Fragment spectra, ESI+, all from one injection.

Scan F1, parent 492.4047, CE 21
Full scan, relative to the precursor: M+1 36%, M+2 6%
strong: m/z 102.128 [C6H16N+]
medium: m/z 85.101 [C6H13+]	150.002	158.964	428.834	492.403 [C30H54NO4+ (precursor)]
weak: m/z 99.122
Tentatively CCCCCCNC(=O)CCC(C)C1CCC2C3C(O)CC4CC(O)CCC4(C)C3CC(O)C12C or a related isomer (C30H53NO4, [M+H]+). It comes off at 1701 s.
Structure candidates for C30H53NO4 [M+H]+, most likely first: CCCCCCNC(=O)CCC(C)C1CCC2C3C(O)CC4CC(O)CCC4(C)C3CC(O)C12C 24%; CCCCCCNC(=O)CCC(C)C1CCC2C3C(O)C(O)C4CC(O)CCC4(C)C3CCC12C (in silico) 4%; not listed 72%

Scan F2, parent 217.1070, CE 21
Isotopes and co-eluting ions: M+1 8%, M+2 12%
strong: m/z 217.106 [C10H17O5+ (precursor)]
medium: m/z 50.051	74.901	89.865	155.070 [C8H11O3+ (C2H6O2 lost)]	173.081 [C8H13O4+ (C2H4O lost)]
weak: m/z 52.039
Tentative composition C10H17O5+. A better scan would help confirm this. It comes off at 1703 s.
Structure candidates for C10H16O5 [M+H]+, most likely first: Lactone G (AA-DEG), O=C1CCCCC(=O)OCCOCCO1 10%; not listed 90%

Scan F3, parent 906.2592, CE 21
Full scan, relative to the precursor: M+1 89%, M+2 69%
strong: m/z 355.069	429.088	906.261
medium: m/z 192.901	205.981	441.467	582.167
Likely siloxane background ion. A better scan would help confirm this. It comes off at 1702 s.

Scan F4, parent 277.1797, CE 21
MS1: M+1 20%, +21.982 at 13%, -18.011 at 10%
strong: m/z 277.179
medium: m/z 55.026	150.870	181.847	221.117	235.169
Composition C17H25O3+; not identified further. It comes off at 1703 s.

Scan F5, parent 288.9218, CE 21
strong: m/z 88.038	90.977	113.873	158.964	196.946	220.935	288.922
Likely inorganic or metal-containing ion. A better scan would help confirm this. It comes off at 1704 s.

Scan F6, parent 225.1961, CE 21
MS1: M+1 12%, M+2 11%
strong: m/z 225.196 [C13H25N2O+ (precursor)]
medium: m/z 100.112 [C6H14N+]
weak: m/z 52.913	93.859	102.128 [C6H16N+]
Likely formula C13H24N2O ([M+H]+, ion C13H25N2O+). It comes off at 1701 s.
Structure candidates for C13H24N2O [M+H]+, most likely first: Dicyclohexylurea, O=C(NC1CCCCC1)NC1CCCCC1 36%; not listed 64%

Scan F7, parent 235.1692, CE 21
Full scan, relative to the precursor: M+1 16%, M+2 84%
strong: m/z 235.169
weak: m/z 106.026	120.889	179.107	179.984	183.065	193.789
Tentative composition C15H23O2+. It comes off at 1704 s.

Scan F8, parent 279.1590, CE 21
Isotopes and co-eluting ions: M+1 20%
strong: m/z 149.023 [C8H5O3+]	167.034 [C8H7O4+]
medium: m/z 57.070 [C4H9+]	71.086 [C5H11+]	110.149	131.024	166.920	182.062	258.234	279.159 [C16H23O4+ (precursor)]
Tentatively MEHP, CCCCC(CC)COC(=O)c1ccccc1C(=O)O (C16H22O4, [M+H]+). It comes off at 1702 s.
Structure candidates for C16H22O4 [M+H]+, most likely first: MEHP, CCCCC(CC)COC(=O)c1ccccc1C(=O)O 66%; Octyl hydrogen phthalate, CCCCCCCCOC(=O)c1ccccc1C(=O)O 4%; not listed 30%

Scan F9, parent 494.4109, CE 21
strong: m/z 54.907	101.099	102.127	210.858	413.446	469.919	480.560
Tentative composition C30H54NO4+. What was isolated is the M+2 isotope of that ion. It comes off at 1701 s.

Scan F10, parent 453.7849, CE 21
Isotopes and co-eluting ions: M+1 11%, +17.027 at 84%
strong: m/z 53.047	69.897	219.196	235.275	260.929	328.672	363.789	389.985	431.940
Likely inorganic or metal-containing ion. It comes off at 1699 s.

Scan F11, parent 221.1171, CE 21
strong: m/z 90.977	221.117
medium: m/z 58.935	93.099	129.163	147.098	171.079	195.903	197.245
Tentative composition C13H17O3+. Possibly formed in the source. The spectrum may be mixed. It comes off at 1705 s.

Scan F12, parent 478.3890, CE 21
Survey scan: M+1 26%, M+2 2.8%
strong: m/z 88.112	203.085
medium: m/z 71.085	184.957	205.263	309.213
Tentative composition C29H52NO4+. It comes off at 1703 s.

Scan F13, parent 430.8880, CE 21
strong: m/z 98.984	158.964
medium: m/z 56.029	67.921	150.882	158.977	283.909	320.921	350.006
Likely inorganic or metal-containing ion. The spectrum may be mixed. It comes off at 1705 s.

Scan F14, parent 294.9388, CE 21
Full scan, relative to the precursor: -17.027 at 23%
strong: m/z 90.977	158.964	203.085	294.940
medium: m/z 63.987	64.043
Likely inorganic or metal-containing ion. It comes off at 1701 s.

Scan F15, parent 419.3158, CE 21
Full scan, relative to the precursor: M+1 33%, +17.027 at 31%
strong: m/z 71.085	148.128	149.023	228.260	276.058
Tentatively Diisononyl phthalate, CC(C)CCCCCCOC(=O)c1ccccc1C(=O)OCCCCCCC(C)C or a related isomer (C26H42O4, [M+H]+). Some main peaks are unassigned, so the spectrum may be mixed. It comes off at 1700 s.

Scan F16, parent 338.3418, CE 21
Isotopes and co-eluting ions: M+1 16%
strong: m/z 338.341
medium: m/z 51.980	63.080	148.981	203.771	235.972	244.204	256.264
Tentative composition C22H44NO+. A better scan would help confirm this. It comes off at 1701 s.

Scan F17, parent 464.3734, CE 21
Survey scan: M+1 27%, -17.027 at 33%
strong: m/z 74.096 [C4H12N+]
medium: m/z 140.919	247.773	464.374 [C28H50NO4+ (precursor)]
Tentative composition C28H50NO4+. It comes off at 1705 s.

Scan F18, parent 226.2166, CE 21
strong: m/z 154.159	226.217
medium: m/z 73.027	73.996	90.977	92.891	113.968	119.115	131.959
Composition C14H28NO+; not identified further. A better scan would help confirm this. The spectrum may be mixed. It comes off at 1700 s.

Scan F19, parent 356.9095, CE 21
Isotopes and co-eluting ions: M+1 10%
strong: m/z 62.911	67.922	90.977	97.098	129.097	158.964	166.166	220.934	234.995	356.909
Likely inorganic or metal-containing ion. It comes off at 1705 s.

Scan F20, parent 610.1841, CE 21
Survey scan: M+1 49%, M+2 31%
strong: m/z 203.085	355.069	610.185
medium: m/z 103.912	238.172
Likely siloxane background ion. A better scan would help confirm this. It comes off at 1703 s.

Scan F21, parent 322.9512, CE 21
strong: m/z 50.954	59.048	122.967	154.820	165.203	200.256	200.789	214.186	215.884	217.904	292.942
Likely inorganic or metal-containing ion. It comes off at 1699 s.

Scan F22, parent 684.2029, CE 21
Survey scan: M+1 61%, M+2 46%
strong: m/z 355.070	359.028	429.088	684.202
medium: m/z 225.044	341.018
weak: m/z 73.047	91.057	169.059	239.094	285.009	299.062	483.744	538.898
Likely siloxane background ion. It comes off at 1700 s.

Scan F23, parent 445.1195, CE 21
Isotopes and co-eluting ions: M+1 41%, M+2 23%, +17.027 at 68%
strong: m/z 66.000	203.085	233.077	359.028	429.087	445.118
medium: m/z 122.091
Likely siloxane background ion. A better scan would help confirm this. It comes off at 1704 s.

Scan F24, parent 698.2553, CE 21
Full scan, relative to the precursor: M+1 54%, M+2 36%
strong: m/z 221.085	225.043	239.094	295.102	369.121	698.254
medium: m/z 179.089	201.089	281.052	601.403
Likely siloxane background ion. A better scan would help confirm this. It comes off at 1706 s.

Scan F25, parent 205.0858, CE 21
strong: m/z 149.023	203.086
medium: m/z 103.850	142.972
Tentative composition C12H13O3+. It comes off at 1705 s.

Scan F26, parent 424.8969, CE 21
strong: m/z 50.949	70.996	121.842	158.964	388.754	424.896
Likely inorganic or metal-containing ion. It comes off at 1702 s.

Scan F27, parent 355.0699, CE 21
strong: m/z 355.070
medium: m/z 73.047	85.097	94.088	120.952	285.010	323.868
Likely siloxane background ion. A better scan would help confirm this. It comes off at 1700 s.

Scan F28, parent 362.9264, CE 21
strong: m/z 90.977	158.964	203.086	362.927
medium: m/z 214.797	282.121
Probably not a sample metabolite as such: salt cluster ion, C5H5O10Na6+. It comes off at 1702 s.

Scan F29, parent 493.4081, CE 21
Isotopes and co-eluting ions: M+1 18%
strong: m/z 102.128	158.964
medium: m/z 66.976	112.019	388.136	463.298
Tentatively CCCCCCNC(=O)CCC(C)C1CCC2C3C(O)CC4CC(O)CCC4(C)C3CC(O)C12C or a related isomer (C30H53NO4, [M+H]+). What was isolated is the M+1 isotope of that ion. It comes off at 1701 s.

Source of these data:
Organism or sample type: Homo sapiens; human cytomegalovirus
Mass spectrometer: Thermo Orbitrap Exploris 240
Time: 72 hours post infection
Material: cultured primary fibroblast cells
Method: positive mode, reversed phase C18
Strain: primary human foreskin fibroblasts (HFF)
Treatment: HCMV infection with vehicle (water)
Sample: dna synthesis inhibtor: H20 Time
Project: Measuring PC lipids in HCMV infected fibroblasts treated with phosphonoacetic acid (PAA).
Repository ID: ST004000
